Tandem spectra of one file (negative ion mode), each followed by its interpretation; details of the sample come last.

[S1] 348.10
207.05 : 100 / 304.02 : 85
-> Tentatively Ampicillin, CC1(C)SC2C(NC(=O)C(N)c3ccccc3)C(=O)N2C1C(=O)O or a related isomer (C16H19N3O4S, [M-H]-). A better scan would help confirm this. Observed at 2556 s. Collision energy 35.
Structure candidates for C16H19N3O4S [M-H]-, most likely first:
Ampicillin, CC1(C)SC2C(NC(=O)C(N)c3ccccc3)C(=O)N2C1C(=O)O (0.56)
CC1(C)SC2CN(NC(=O)Cc3ccccc3)C(=O)N2C1C(=O)O (0.03)
CC1(C(=O)O)CSC2C(NC(=O)C(N)c3ccccc3)C(=O)N2C1 (0.03)
not listed (0.38)

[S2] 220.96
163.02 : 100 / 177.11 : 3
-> Tentative composition C8H5Cl2O3-. The selected precursor is its M+2 isotope peak. Observed at 2557 s. Collision energy 35.

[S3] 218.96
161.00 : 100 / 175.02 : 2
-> Tentative composition C8H5Cl2O3-. Observed at 2558 s. Collision energy 35.

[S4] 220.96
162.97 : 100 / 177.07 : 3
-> Tentatively 2,4-Dichlorophenoxyacetic acid, O=C(O)COc1ccc(Cl)cc1Cl or a related isomer (C8H6Cl2O3, [M-H]-). The selected precursor is its M+2 isotope peak. Observed at 2559 s. Collision energy 35.

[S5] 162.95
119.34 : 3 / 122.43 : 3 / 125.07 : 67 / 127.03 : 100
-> Tentative composition C6H3Cl2O-. The selected precursor is its M+2 isotope peak. Observed at 2559 s. Collision energy 35.

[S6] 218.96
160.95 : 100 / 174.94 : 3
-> Ion formula C8H5Cl2O3-; adduct and structure open. Observed at 2560 s. Collision energy 35.

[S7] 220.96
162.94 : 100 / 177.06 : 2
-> Tentatively 2,4-Dichlorophenoxyacetic acid, O=C(O)COc1ccc(Cl)cc1Cl (C8H6Cl2O3, [M-H]-). Likely class: Benzene and substituted derivatives. The selected precursor is its M+2 isotope peak. Observed at 2560 s. Collision energy 35.

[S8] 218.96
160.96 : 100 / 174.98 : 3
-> Ion formula C8H5Cl2O3-; adduct and structure open. A better scan would help confirm this. Observed at 2561 s. Collision energy 35.

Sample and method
Listed for the study as a whole: Jatropha curcas, blank sample
Mass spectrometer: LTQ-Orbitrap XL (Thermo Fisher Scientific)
Run details: tissue: fruit; organism: Jatropha curcas; dev stage: stage 1 (female flower-buds); isolate: KDRI2022_SE15_JC0001
Title: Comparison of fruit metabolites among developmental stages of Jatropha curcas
